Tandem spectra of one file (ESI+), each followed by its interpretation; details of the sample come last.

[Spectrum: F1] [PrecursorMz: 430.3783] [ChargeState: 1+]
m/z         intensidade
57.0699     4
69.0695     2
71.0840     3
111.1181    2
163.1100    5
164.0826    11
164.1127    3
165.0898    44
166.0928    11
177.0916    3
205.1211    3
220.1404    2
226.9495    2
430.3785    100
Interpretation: By mass alone: 69.0695 C5H9+, 57.0699 C4H9+. Formula candidates: C27H48N3O+, score 0.12. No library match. Elutes at 822 s.

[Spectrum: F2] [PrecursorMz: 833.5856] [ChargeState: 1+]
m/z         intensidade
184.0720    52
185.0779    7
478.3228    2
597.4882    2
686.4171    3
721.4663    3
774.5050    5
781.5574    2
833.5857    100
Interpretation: Probably PC 40:7, C48H82NO8P, as [M+H]+. The selected precursor is its M+1 isotope peak. Elutes at 830 s.

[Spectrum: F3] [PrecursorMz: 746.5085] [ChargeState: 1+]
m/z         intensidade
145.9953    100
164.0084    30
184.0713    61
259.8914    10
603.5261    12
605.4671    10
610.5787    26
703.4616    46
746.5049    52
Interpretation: Ion formula C41H74NNaO7P+; adduct and structure open. This ion alone may not settle the call. Elutes at 828 s.

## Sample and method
Organism or sample type: Homo sapiens
Mass spectrometer: 6545 Q-TOF LC/MS
Sample: dose: 5 uL injection; method: reversed-phase LC
Study: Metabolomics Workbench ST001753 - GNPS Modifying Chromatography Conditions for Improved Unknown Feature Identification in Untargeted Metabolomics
Tags: GNPS
